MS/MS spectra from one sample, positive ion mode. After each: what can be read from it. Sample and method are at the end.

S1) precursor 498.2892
123.1184 5
126.0222 18 C2H8NO3S+
165.0912 100 C10H13O2+
166.0947 11
184.0734 5
221.1900 4 C15H25O+
346.2047 11 C17H32NO4S+
Call: Likely formula C26H43NO6S ([M+H]+, ion C26H44NO6S+). Estimated probability 0.85. Eluted at 4.9 min.
Possible structures for C26H43NO6S [M+H]+ (probability): 15% Cc1c(C)c2c(c(C)c1O)CCC(C)(CCCC(C)CCCC(C)C(=O)NCCS(=O)(=O)O)O2 (in silico); 85% none of these

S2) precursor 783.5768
81.0700 8 C6H9+
95.0855 8 C7H11+
107.0855 6 C8H11+
109.1012 8 C8H13+
121.1012 9 C9H13+
133.1014 6 C10H13+
135.1169 15 C10H15+
145.1013 14 C11H13+
147.1169 12 C11H15+
149.1325 13 C11H17+
159.1166 6 C12H15+
161.1324 13 C12H17+
163.1480 8 C12H19+
175.1483 8 C13H19+
195.1384 5 C12H19O2+
199.1484 5 C15H19+
201.1640 7 C15H21+
215.1794 10 C16H23+
221.1535 5 C14H21O2+
247.1686 6 C16H23O2+
261.1842 7 C17H25O2+
309.2568 36 C23H33+
310.2601 10
319.2417 6 C24H31+
321.2570 6 C24H33+
337.2520 19 C24H33O+
338.2554 5
339.2681 16 C24H35O+
355.2630 61 C24H35O2+
356.2663 18
357.2786 100 C24H37O2+
358.2820 12
373.2737 53 C24H37O3+
374.2771 16
375.2881 8 C24H39O3+
391.2845 15 C24H39O4+
Call: Tentative composition C48H79O8+. Estimated probability 0.59. Eluted at 4.8 min.
Possible structures for C48H78O8 [M+H]+ (probability): 29% CC(CCC(=O)OC1CCC2(C)C(C1)CC(O)C1C2CC(O)C2(C)C(C(C)CCC(=O)O)CCC12)C1CCC2C3CCC4CC(O)CCC4(C)C3CC(O)C12C; 14% CC(CCC(=O)O)C1CCC2C3C(O)CC4CC(OC(=O)CCC(C)C5CCC6C7C(O)CC8CC(O)CCC8(C)C7CC(O)C56C)CCC4(C)C3CCC12C; 4% CC(CCC(=O)OC1CCC2(C)C(C1)CC(O)C1C2CC(O)C2(C)C(C(C)CCC(=O)O)CCC12)C1CCC2C3C(O)CC4CC(O)CCC4(C)C3CCC12C; 53% none of these

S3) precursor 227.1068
91.0542 22 C7H7+
92.0575 2
97.0284 5 C5H5O2+
99.0441 2 C5H7O2+
103.0542 6 C8H7+
105.0699 5 C8H9+
107.0492 4 C7H7O+
115.0543 4 C9H7+
117.0700 41 C9H9+
118.0732 5
121.0649 20 C8H9O+
122.0682 2
123.0442 8 C7H7O2+
129.0700 8 C10H9+
131.0857 7 C10H11+
135.0443 8 C8H7O2+
141.0701 3 C11H9+
143.0857 9 C11H11+
149.0598 32 C9H9O2+
150.0632 4
165.0698 2 C13H9+
166.0778 3
167.0856 10 C13H11+
177.0700 3 C14H9+
181.1013 3 C14H13+
194.0729 5 C14H10O+•
195.0805 6 C14H11O+
196.0868 2
199.1122 2 C14H15O+
209.0963 3 C15H13O+
212.0834 7 C14H12O2+•
227.1067 100 precursor
Call: [M+H]+ of C15H14O2; best candidate, uncertain: Pinosylvin methyl ether, COc1cc(O)cc(C=Cc2ccccc2)c1. Likely class: Stilbenes. Estimated probability 0.65. Eluted at 4.9 min.
Possible structures for C15H14O2 [M+H]+ (probability): 65% Pinosylvin methyl ether, COc1cc(O)cc(C=Cc2ccccc2)c1; 4% C=C1C(OC)=CC(=O)C1C=Cc1ccccc1; 3% 5-methoxy-2-[(E)-2-phenylethenyl]phenol, COc1ccc(C=Cc2ccccc2)c(O)c1; 28% none of these

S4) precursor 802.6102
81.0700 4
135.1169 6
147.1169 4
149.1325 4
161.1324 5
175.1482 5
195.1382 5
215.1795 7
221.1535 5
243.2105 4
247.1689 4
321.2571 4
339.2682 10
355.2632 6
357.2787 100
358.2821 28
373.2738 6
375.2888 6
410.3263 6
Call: By mass alone: 161.1324 C12H17+, 135.1169 C10H15+. Eluted at 5.0 min.

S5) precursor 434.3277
60.0448 74
61.0404 4
81.0701 13 C6H9+
93.0698 6 C7H9+
95.0855 12 C7H11+
107.0854 9 C8H11+
109.1013 9 C8H13+
119.0859 7 C9H11+
121.1013 10 C9H13+
133.1015 6 C10H13+
135.1170 11 C10H15+
137.0461 19
145.1031 4
147.1170 13 C11H15+
149.1325 8 C11H17+
159.1185 5
161.1326 9 C12H17+
163.1502 5
175.1486 8 C13H19+
181.1246 4
189.1668 6
195.1412 7
201.1638 9 C15H21+
215.1797 8 C16H23+
229.1956 6 C17H25+
243.2106 8 C18H27+
261.1851 10 C17H25O2+
321.2631 5
339.2695 8 C24H35O+
357.2381 5
357.2787 100 C24H37O2+
358.2825 32
Call: The ion is C26H44NO4+. A better scan would help confirm this. Estimated probability 0.96. Eluted at 4.7 min.

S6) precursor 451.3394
59.0608 23
60.0448 63
61.0401 17
67.0552 18 C5H7+
69.0702 29 C5H9+
81.0700 58 C6H9+
83.0855 25 C6H11+
93.0699 22 C7H9+
95.0855 57 C7H11+
107.0857 23 C8H11+
109.1013 41 C8H13+
119.0859 18 C9H11+
121.1027 29
123.1186 18
126.0221 71
133.1014 19 C10H13+
135.1169 32 C10H15+
138.0242 14
140.0686 29
145.1014 14 C11H13+
147.1172 28 C11H15+
149.1346 26
161.1348 30
163.1481 17 C12H19+
173.1353 13
175.1486 21 C13H19+
184.0304 63
189.1643 20 C14H21+
201.1671 19
215.1794 23 C16H23+
311.2579 62 C19H35O3+
357.2788 100 C24H37O2+
358.2837 15
381.3157 20
415.3209 71 C27H43O3+
416.3245 28
Call: [M+H]+ of C27H46O5; a weak lead is CC(CCC(=O)OCCCO)C1CCC2C3C(O)CC4CC(O)CCC4(C)C3CCC12C or something close to it. Estimated probability 0.54. Eluted at 5.0 min.

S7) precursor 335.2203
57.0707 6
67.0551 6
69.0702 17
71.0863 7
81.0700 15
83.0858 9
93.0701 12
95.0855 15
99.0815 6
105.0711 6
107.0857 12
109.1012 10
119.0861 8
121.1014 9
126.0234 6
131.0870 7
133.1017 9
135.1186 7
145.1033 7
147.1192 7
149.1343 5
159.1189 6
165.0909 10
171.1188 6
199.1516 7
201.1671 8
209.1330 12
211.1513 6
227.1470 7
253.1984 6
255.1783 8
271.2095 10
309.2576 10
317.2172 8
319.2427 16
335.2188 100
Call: Likely formula C18H32O4 ([M+Na]+, ion C18H32NaO4+). Eluted at 4.8 min.

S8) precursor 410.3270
81.0701 12 C6H9+
93.0700 6 C7H9+
95.0855 13 C7H11+
105.0699 5 C8H9+
107.0855 9 C8H11+
109.1012 8 C8H13+
119.0857 6 C9H11+
121.1013 13 C9H13+
133.1014 9 C10H13+
135.1170 13 C10H15+
147.1170 14 C11H15+
149.1325 9 C11H17+
161.1325 11 C12H17+
163.1482 5 C12H19+
175.1483 10 C13H19+
181.1225 6 C11H17O2+
187.1487 5 C14H19+
189.1642 5 C14H21+
195.1382 7 C12H19O2+
201.1641 9 C15H21+
215.1796 11 C16H23+
229.1950 7
243.2104 9
261.1842 9
321.2568 5 C24H33+
339.2679 10 C24H35O+
357.2788 100 C24H37O2+
358.2822 32
Call: [M+NH4]+ of C24H40O4; probably Deoxycholic acid, CC(CCC(=O)O)C1CCC2C3CCC4CC(O)CCC4(C)C3CC(O)C12C or a near isomer. Likely class: Steroids and steroid derivatives. Estimated probability 0.85. Eluted at 4.7 min.
Possible structures for C24H40O4 [M+NH4]+ (probability): 41% Deoxycholic acid, CC(CCC(=O)O)C1CCC2C3CCC4CC(O)CCC4(C)C3CC(O)C12C; 8% Hyodeoxycholic acid, CC(CCC(=O)O)C1CCC2C3CC(O)C4CC(O)CCC4(C)C3CCC12C; 8% ChenoDeoxyCholic acid, CC(CCC(=O)O)C1CCC2C3C(O)CC4CC(O)CCC4(C)C3CCC12C; 4% CC(CCC(=O)O)C1CCC2C3CCC4CC(O)CCC4(C)C3C(O)CC12C; 4% 11beta,12beta-Dihydroxy-5beta-cholan-24-oic Acid, CC(CCC(=O)O)C1CCC2C3CCC4CCCCC4(C)C3C(O)C(O)C12C; 35% none of these

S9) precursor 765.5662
81.0700 8 C6H9+
95.0855 8 C7H11+
107.0856 6 C8H11+
109.1012 7 C8H13+
119.0856 4 C9H11+
121.1013 8 C9H13+
133.1015 6 C10H13+
135.1170 12 C10H15+
147.1170 10 C11H15+
149.1328 8 C11H17+
159.1170 6 C12H15+
161.1326 9 C12H17+
173.1326 4 C13H17+
175.1482 8 C13H19+
181.1223 6 C11H17O2+
189.1639 4 C14H21+
195.1382 5 C12H19O2+
201.1640 7 C15H21+
215.1796 7 C16H23+
229.1950 5 C17H25+
243.2108 5 C18H27+
247.1688 6 C16H23O2+
261.1845 7 C17H25O2+
319.2417 4 C24H31+
321.2571 5 C24H33+
337.2522 19 C24H33O+
338.2553 5
339.2682 13 C24H35O+
355.2632 50 C24H35O2+
356.2667 14
357.2379 4
357.2787 100 C24H37O2+
358.2820 16
373.2737 36 C24H37O3+
374.2773 10
391.2846 7 C24H39O4+
Call: [M+H]+ of C48H76O7; a weak lead is CC(CCC(=O)OC1CCC2(C)C(C1)CC(O)C1C2CCC2(C)C(C(C)CCC(=O)O)CCC12)C1CCC2C3C(=O)CC4CC(O)CCC4(C)C3CCC12C or something close to it. Likely class: Steroids and steroid derivatives. A better scan would help confirm this. Estimated probability 0.51. Eluted at 4.8 min.
Possible structures (probability): 22% CC(CCC(=O)OC1CCC2(C)C(C1)CC(O)C1C2CCC2(C)C(C(C)CCC(=O)O)CCC12)C1CCC2C3C(=O)CC4CC(O)CCC4(C)C3CCC12C as [M+H]+; 7% CC(CCC(=O)O)C1CCC2C3C(O)CC4CC(OC(=O)CCC(C)C5CCC6C7C(O)CC8CC(O)CCC8(C)C7CC(O)C56C)CCC4(C)C3CCC12C as [M+H-H2O]+; 4% CC(CCC(=O)OC1CCC2(C)C(CCC3C2CC(O)C2(C)C(C(C)CCC(=O)O)CCC32)C1)C1CCC2C3CCC4CC(O)CCC4(C)C3CC(=O)C12C as [M+H]+; 67% none of these

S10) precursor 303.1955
57.0708 6 C4H9+
67.0546 7 C5H7+
69.0703 7 C5H9+
81.0700 15 C6H9+
91.0551 6 C7H7+
93.0699 8 C7H9+
95.0856 21 C7H11+
105.0709 6 C8H9+
107.0868 8
109.1013 12 C8H13+
119.0859 9 C9H11+
121.1014 37 C9H13+
122.1062 8
123.0805 10 C8H11O+
123.1169 9 C9H15+
131.0859 10 C10H11+
133.1013 10 C10H13+
135.0823 7
137.0964 33 C9H13O+
138.0999 10
139.1121 15 C9H15O+
140.1172 6
147.1172 15 C11H15+
149.0962 18 C10H13O+
163.1115 9 C11H15O+
167.1089 7
175.1142 7
180.1022 19
239.1796 9 C18H23+
240.1863 6 C18H24+•
241.1976 6
257.1896 46 C18H25O+
258.1931 44
259.2072 11 C18H27O+
287.2036 6
303.1950 100 precursor
Call: Likely formula C19H26O3 ([M+H]+, ion C19H27O3+). Likely class: Prenol lipids. Estimated probability 0.78. Eluted at 4.9 min.
Possible structures for C19H26O3 [M+H]+ (probability): 13% CC1(C(=O)O)CCCC2(C)C3=CCC4CC3(CCC12)CC4=O; 10% CC12CCCC3(COC1=O)C1CCC4CC1(CCC23)CC4=O; 5% CC12CCCC3(OC1=O)C2CCC12CC(=O)C(CCC13C)C2; 72% none of these

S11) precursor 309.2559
67.0545 3 C5H7+
81.0700 6 C6H9+
83.0855 3 C6H11+
93.0698 4 C7H9+
95.0855 7 C7H11+
105.0698 4 C8H9+
107.0855 7 C8H11+
109.1012 5 C8H13+
119.0857 3 C9H11+
121.1012 4 C9H13+
131.0858 2 C10H11+
133.1013 3 C10H13+
135.1167 2 C10H15+
145.1013 52 C11H13+
146.1046 7
147.1170 8 C11H15+
149.1325 21 C11H17+
150.1360 3
159.1169 6 C12H15+
161.1325 7 C12H17+
173.1324 2 C13H17+
187.1484 2 C14H19+
199.1484 9 C15H19+
201.1641 12 C15H21+
202.1676 2
213.1639 7 C16H21+
215.1793 9 C16H23+
227.1792 8 C17H23+
228.1827 2
309.2568 100 precursor
Call: Tentative composition C23H33+. May be an in-source fragment. Estimated probability 0.88. Eluted at 4.8 min.

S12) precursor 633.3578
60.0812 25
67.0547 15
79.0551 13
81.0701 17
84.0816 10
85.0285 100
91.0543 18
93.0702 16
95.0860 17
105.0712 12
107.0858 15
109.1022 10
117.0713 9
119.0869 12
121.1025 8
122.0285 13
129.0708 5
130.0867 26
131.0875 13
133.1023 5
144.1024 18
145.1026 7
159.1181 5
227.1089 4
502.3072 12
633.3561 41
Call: By mass alone: 144.1024 C7H14NO2+, 130.0867 C6H12NO2+, 109.1022 C8H13+, 107.0858 C8H11+, 95.0860 C7H11+, 93.0702 C7H9+, 91.0543 C7H7+, 85.0285 C4H5O2+, 84.0816 C5H10N+, 81.0701 C6H9+, 79.0551 C6H7+, 67.0547 C5H7+, 60.0812 C3H10N+. Eluted at 4.9 min.

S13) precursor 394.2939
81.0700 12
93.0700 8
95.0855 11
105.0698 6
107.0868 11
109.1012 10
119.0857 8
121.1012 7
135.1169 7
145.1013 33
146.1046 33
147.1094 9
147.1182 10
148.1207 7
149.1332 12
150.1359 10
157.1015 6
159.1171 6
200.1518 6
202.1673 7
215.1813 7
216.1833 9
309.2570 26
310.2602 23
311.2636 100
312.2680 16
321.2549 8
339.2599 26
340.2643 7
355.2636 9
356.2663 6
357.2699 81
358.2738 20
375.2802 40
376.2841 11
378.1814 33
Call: The ion is C23H40NO4+. A better scan would help confirm this. Eluted at 4.8 min.

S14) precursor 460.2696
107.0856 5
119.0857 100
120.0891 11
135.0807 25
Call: By mass alone: 119.0857 C9H11+. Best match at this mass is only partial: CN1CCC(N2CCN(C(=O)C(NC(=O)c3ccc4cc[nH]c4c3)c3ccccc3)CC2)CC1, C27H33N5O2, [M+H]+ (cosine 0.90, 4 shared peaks). Eluted at 4.9 min.

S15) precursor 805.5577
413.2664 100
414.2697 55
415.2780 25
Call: Tentative composition C48H78NaO8+. This ion alone may not settle the call. Estimated probability 0.70. Eluted at 4.8 min.

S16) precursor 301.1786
67.0546 4 C5H7+
81.0700 9 C6H9+
93.0700 5 C7H9+
95.0855 13 C7H11+
105.0699 7 C8H9+
107.0856 6 C8H11+
109.1012 49 C8H13+
117.0699 8 C9H9+
119.0856 6 C9H11+
121.1013 5 C9H13+
123.0805 17 C8H11O+
131.0857 69 C10H11+
132.0891 7
133.0649 5 C9H9O+
133.1013 10 C10H13+
135.1169 6 C10H15+
143.0857 11 C11H11+
145.1013 6 C11H13+
147.0807 7 C10H11O+
147.1169 16 C11H15+
149.0963 10 C10H13O+
149.1327 8 C11H17+
157.1009 7 C12H13+
173.0962 5 C12H13O+
173.1326 7 C13H17+
175.1120 6 C12H15O+
180.1020 10
199.1484 5 C15H19+
211.1481 5 C16H19+
213.1637 8 C16H21+
239.1792 13 C18H23+
255.1740 44 C18H23O+
256.1773 10
257.1897 56 C18H25O+
285.1849 7
301.1796 100 precursor
Call: Likely formula C19H24O3 ([M+H]+, ion C19H25O3+). A better scan would help confirm this. Estimated probability 0.77. Eluted at 4.8 min.
Possible structures for C19H24O3 [M+H]+ (probability): 36% Angustanoic acid G, CC(=O)c1ccc2c(c1)CCC1C(C)(C(=O)O)CCCC21C; 64% none of these

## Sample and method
Organism or sample type: Mus musculus
Instrument: Q-Exactive
Preparation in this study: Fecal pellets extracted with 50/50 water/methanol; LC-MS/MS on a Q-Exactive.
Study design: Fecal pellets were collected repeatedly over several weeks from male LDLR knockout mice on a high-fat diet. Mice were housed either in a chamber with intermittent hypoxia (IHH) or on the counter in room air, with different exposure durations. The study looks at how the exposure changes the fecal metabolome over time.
This injection: setting: In chamber; treatment: intermittent hypoxia (IHH); material: feces; cage: 6; genotype: LDLR knockout; dose: 6 weeks; medium: high-fat diet; extract: 50/50 water/methanol; time: collection 12; latitude and longitude as deposited: 32.84 N, 117.26 W
Data set: Mouse Fecal Metabolites
Keywords: Mouse, Fecal, Feces
MassIVE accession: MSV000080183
